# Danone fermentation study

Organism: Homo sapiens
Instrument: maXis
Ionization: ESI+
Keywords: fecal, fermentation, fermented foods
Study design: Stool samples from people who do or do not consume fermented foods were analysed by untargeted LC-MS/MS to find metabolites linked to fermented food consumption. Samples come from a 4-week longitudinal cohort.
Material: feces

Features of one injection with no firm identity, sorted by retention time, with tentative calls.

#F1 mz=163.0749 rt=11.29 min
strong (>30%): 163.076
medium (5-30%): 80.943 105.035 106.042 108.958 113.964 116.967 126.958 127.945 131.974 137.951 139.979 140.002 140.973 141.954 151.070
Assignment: The ion is C10H11O2+. This scan alone may not settle the call.

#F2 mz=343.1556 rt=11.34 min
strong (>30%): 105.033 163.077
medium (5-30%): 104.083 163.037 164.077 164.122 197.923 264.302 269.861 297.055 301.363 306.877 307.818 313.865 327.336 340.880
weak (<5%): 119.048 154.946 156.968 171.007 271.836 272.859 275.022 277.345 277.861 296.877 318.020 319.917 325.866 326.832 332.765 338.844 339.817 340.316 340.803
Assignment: Ion formula probably C20H23O5+.

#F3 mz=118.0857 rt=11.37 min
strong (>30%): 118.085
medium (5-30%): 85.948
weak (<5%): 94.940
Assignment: The ion is C5H12NO2+. This scan alone may not settle the call.

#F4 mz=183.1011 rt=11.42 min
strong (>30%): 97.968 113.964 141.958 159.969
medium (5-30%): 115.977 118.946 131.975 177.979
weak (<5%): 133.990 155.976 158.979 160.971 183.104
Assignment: Reads as inorganic or metal-containing ion.

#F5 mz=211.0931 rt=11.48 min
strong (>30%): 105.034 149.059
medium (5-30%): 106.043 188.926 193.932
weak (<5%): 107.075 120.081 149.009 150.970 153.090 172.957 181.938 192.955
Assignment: Ion formula probably C9H16NaO4+. This scan alone may not settle the call.

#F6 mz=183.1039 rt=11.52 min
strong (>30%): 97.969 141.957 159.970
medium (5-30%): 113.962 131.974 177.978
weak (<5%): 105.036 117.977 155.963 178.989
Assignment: Reads as inorganic or metal-containing ion.

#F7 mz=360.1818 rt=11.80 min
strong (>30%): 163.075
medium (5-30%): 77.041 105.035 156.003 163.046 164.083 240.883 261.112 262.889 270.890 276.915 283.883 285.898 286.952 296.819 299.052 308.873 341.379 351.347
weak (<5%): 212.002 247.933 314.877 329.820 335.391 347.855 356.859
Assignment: Ion formula probably C20H26NO5+.
Peak assignments: m/z 163.075 C10H11O2+ (C10H15NO3 lost); m/z 261.112 C15H17O4+ (C5H9NO lost)

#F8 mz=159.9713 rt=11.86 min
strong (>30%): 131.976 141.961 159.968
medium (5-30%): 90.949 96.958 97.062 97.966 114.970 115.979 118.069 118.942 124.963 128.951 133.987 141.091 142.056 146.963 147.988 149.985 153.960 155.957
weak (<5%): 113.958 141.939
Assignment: Reads as inorganic or metal-containing ion.

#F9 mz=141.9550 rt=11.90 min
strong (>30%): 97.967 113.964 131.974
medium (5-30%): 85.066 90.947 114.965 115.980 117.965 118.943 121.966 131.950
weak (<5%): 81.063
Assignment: Reads as inorganic or metal-containing ion.

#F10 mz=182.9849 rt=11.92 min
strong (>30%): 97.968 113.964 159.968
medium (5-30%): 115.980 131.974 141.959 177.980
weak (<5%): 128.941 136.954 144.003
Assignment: Reads as inorganic or metal-containing ion.

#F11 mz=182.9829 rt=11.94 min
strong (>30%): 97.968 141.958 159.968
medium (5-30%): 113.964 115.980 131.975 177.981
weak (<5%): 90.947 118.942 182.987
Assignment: Reads as inorganic or metal-containing ion.

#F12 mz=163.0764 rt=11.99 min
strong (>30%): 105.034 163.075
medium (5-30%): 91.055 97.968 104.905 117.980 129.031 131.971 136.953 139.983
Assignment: C10H11O2+; most likely C10H10O2 as [M+H]+. No structure assigned. This scan alone may not settle the call.
Peak assignments: m/z 105.034 C7H5O+ (C3H6O lost); m/z 163.075 C10H11O2+ (precursor)
Structure candidates for C10H10O2 [M+H]+, most likely first: Allyl benzoate, C=CCOC(=O)c1ccccc1: 0.31; Benzoylacetone, CC(=O)CC(=O)c1ccccc1: 0.08; 1-(7-methoxycyclohepta-1,3,4,6-tetraen-1-yl)ethanone, COC1=CC=C=CC=C1C(C)=O: 0.04; not listed: 0.57

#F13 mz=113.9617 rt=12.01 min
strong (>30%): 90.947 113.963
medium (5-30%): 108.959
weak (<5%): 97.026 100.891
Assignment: Reads as inorganic or metal-containing ion. This scan alone may not settle the call.

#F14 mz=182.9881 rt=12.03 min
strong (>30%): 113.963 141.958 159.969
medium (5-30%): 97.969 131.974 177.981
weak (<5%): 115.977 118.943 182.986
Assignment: Reads as inorganic or metal-containing ion.

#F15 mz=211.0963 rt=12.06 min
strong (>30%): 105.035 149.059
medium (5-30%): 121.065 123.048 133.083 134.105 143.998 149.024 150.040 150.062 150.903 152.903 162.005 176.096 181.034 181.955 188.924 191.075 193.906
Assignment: The ion is C11H15O4+. This scan alone may not settle the call. Some main peaks are unassigned, so the spectrum may be mixed.
